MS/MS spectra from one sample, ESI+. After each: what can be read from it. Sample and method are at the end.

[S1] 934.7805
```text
[293.1759] 22
[311.1924] 42
[589.5355] 1000 = C35H73O6+
[590.2131] 40
[635.5323] 109
[649.5519] 125 = C44H73O3+
[899.7778] 29
[917.7742] 315
```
Ion C60H104NO6+, likely [M+NH4]+ of C60H100O6; structure open. Class: Glycerolipids. This scan alone may not settle the call. (p = 0.93). RT = 66.1 min

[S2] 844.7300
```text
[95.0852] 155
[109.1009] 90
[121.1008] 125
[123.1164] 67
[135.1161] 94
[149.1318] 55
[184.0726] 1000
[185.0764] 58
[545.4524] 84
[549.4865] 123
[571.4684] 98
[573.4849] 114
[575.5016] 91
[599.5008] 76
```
Fragments with one fitting formula: 149.1318 C11H17+, 135.1161 C10H15+, 123.1164 C9H15+, 121.1008 C9H13+, 109.1009 C8H13+, 95.0852 C7H11+. RT = 65.4 min

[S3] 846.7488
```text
[524.5281] 21
[547.5128] 751
[548.1957] 28
[549.5207] 311 = C36H69O3+
[573.5508] 133
[575.5120] 1000
[576.1792] 40
[577.5280] 42
[601.5161] 333 = C39H69O4+
[603.5445] 101
[811.7543] 43
[829.7435] 383
```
Ion formula probably C53H100NO6+. (p = 0.51). RT = 66.2 min

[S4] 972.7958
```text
[293.2327] 28
[311.1759] 42
[313.2187] 75
[623.5193] 191 = C38H71O6+
[625.5275] 380
[627.5715] 1000
[629.5488] 91 = C41H73O4+
[649.5418] 35
[651.5670] 51 = C44H75O3+
[653.5580] 119
[671.6328] 40 = C45H83O3+
[699.5672] 228 = C48H75O3+
[937.7627] 48 = C63H101O5+
[955.7911] 695 = C63H105NO5+•
```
Ion formula probably C63H106NO6+. (p = 0.86). RT = 66.3 min

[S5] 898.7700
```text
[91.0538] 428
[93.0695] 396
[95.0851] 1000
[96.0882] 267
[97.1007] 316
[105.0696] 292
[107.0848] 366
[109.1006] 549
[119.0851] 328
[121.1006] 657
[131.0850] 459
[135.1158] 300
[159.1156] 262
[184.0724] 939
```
Fragments with one fitting formula: 159.1156 C12H15+, 135.1158 C10H15+, 131.0850 C10H11+, 121.1006 C9H13+, 119.0851 C9H11+, 109.1006 C8H13+, 107.0848 C8H11+, 105.0696 C8H9+, 97.1007 C7H13+, 95.0851 C7H11+, 93.0695 C7H9+, 91.0538 C7H7+. RT = 65.8 min

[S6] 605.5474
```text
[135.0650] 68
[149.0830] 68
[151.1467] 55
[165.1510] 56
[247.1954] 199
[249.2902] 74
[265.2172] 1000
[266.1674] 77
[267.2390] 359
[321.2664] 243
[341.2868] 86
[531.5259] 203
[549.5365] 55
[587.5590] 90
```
Ion formula probably C39H73O4+. RT = 65.6 min

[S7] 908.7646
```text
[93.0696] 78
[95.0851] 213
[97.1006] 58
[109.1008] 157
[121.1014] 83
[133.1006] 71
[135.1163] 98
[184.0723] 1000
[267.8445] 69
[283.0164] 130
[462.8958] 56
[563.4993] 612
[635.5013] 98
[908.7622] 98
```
Fragments with one fitting formula: 135.1163 C10H15+, 133.1006 C10H13+, 121.1014 C9H13+, 109.1008 C8H13+, 97.1006 C7H13+, 95.0851 C7H11+, 93.0696 C7H9+. RT = 66.0 min

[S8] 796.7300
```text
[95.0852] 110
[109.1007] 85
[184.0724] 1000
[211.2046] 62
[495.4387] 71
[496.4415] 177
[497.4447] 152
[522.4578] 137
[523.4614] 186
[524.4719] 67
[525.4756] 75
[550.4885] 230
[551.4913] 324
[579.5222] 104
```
Fragments with one fitting formula: 109.1007 C8H13+, 95.0852 C7H11+. RT = 66.0 min

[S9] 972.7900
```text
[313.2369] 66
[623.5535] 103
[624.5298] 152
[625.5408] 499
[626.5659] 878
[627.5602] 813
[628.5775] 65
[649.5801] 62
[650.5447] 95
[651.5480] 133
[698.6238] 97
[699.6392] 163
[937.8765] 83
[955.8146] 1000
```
Ion formula probably C63H104NO6+. What was isolated is the M+2 isotope of that ion. (p = 0.71). RT = 65.2 min

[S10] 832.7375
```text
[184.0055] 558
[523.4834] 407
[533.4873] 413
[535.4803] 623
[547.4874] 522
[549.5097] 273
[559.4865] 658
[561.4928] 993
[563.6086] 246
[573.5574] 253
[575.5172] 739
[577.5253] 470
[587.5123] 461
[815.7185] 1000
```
Ion formula probably C52H98NO6+. This scan alone may not settle the call. RT = 65.7 min

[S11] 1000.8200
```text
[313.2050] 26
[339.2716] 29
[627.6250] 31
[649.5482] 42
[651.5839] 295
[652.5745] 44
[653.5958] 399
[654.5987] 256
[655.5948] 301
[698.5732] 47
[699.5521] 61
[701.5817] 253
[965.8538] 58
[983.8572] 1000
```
Ion formula probably C65H108NO6+. What was isolated is the M+2 isotope of that ion. RT = 66.7 min

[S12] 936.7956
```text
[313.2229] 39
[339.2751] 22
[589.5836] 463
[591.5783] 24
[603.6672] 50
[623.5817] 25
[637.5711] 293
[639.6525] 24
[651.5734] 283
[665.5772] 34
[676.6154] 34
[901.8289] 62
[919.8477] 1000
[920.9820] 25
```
Ion formula probably C60H106NO6+. This scan alone may not settle the call. RT = 66.6 min

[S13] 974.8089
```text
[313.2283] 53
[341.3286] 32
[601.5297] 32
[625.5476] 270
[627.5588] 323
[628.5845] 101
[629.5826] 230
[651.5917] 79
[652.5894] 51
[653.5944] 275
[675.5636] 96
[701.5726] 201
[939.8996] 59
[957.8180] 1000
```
Ion formula probably C63H108NO6+. This scan alone may not settle the call. RT = 66.7 min

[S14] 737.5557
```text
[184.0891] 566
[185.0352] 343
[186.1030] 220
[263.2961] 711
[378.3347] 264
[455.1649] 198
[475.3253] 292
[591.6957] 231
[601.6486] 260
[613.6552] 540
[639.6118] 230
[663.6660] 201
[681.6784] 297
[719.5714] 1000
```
Ion formula probably C42H78N2O6P+. This scan alone may not settle the call. RT = 65.2 min

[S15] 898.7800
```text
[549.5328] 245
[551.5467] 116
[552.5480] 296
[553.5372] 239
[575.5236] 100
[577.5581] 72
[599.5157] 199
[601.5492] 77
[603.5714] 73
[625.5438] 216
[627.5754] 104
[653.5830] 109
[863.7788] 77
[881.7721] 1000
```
The ion is C57H104NO6+. This scan alone may not settle the call. RT = 66.9 min

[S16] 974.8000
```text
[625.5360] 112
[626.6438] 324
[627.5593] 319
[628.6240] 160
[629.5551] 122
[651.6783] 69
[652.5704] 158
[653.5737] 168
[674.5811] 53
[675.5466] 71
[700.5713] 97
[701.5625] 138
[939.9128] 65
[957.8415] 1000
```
Ion formula probably C63H106NO6+. What was isolated is the M+2 isotope of that ion. RT = 65.8 min

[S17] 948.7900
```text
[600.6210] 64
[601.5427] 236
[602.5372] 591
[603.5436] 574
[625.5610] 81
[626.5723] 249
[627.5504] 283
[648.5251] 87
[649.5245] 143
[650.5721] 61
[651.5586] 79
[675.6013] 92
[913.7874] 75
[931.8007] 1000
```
Ion formula probably C61H104NO6+. What was isolated is the M+2 isotope of that ion. (p = 0.67). RT = 65.7 min

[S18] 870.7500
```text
[285.1899] 48
[287.2108] 45
[313.2562] 95
[523.5104] 493 = C37H65N+•
[549.5309] 632
[551.5394] 635 = C36H71O3+
[569.4692] 46
[571.5269] 40
[597.5422] 466 = C37H73O5+
[599.5276] 109 = C39H69NO3+•
[603.5665] 61 = C40H75O3+
[625.5620] 221
[835.7833] 64
[853.7922] 1000
```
Ion formula probably C55H100NO6+. Class: Glycerolipids. (p = 0.79). RT = 66.3 min

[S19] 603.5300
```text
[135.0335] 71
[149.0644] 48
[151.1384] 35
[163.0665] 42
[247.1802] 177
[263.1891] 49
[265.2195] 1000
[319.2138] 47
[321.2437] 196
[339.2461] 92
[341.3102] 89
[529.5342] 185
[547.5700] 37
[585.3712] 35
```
Ion formula probably C39H71O4+. This scan alone may not settle the call. RT = 66.9 min

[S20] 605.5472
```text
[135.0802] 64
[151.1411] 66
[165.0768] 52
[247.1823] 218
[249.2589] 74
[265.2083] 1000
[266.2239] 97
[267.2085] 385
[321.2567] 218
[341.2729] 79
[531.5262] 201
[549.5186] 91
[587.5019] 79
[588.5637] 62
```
The ion is C39H73O4+. This scan alone may not settle the call. RT = 66.6 min

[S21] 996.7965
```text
[293.1844] 21
[311.1976] 30
[339.2692] 53
[649.5556] 248
[651.5528] 1000 = C40H75O6+
[652.1686] 43
[653.5579] 61
[697.5540] 178 = C48H73O3+
[961.8196] 27
[979.8170] 438
```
Ion formula probably C65H106NO6+. Class: Glycerolipids. (p = 0.86). RT = 65.2 min

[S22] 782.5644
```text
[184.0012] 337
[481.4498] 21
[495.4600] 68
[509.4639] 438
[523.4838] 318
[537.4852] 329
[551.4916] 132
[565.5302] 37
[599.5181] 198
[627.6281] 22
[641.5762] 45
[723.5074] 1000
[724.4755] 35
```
Ion formula probably C42H82NNaO8P+. This scan alone may not settle the call. RT = 66.8 min

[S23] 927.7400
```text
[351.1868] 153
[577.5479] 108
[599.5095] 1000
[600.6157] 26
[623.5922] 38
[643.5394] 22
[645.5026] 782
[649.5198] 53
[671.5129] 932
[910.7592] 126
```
The ion is C59H100NaO6+. This scan alone may not settle the call. RT = 66.8 min

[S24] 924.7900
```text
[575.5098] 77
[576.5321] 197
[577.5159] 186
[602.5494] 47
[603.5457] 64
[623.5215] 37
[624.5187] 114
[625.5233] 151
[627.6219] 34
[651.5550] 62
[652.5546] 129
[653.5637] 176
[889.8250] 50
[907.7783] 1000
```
The ion is C59H104NO6+. What was isolated is the M+2 isotope of that ion. RT = 66.0 min

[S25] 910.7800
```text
[282.9965] 51
[313.2584] 54
[563.5637] 412
[589.5795] 299
[611.5432] 141
[625.5729] 193 = C39H77O5+
[637.5632] 147
[639.6214] 37
[649.5800] 43
[650.5822] 261
[651.6126] 103
[875.8557] 50
[893.8160] 1000
[894.4844] 37
```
Ion formula probably C58H104NO6+. (p = 0.62). RT = 66.5 min

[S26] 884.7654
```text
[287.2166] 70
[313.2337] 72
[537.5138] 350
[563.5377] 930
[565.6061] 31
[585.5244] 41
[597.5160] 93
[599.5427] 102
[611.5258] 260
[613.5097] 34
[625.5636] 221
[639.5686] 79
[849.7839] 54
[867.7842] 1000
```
Ion formula probably C56H102NO6+. This scan alone may not settle the call. RT = 66.7 min

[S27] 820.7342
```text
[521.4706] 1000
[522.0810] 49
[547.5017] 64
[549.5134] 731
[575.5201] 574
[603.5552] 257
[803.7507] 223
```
Ion formula probably C51H98NO6+. RT = 65.8 min

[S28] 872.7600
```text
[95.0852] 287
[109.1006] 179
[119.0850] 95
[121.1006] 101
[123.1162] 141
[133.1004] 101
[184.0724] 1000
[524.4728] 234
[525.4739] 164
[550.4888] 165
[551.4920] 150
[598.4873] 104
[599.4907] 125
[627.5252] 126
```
Fragments with one fitting formula: 133.1004 C10H13+, 123.1162 C9H15+, 121.1006 C9H13+, 119.0850 C9H11+, 109.1006 C8H13+, 95.0852 C7H11+. RT = 65.9 min

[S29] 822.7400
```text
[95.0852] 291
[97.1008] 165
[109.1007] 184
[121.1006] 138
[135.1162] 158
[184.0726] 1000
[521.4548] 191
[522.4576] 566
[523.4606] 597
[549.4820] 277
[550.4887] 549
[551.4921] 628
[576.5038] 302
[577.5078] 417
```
Fragments with one fitting formula: 135.1162 C10H15+, 121.1006 C9H13+, 109.1007 C8H13+, 97.1008 C7H13+, 95.0852 C7H11+. RT = 66.0 min

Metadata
Source: Homo sapiens
Acquired on: LTQ Orbitrap Velos
Preparation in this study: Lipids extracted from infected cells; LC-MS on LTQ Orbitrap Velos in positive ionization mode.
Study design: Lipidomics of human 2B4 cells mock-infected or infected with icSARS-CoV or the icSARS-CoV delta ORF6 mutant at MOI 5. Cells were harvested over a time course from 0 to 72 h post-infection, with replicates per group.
This injection: method: lipidomics, positive ionization, LTQ Orbitrap Velos; treatment: mock infection; time: 24 h post-infection; strain: 2B4; dose: MOI 5; material: cells
Title: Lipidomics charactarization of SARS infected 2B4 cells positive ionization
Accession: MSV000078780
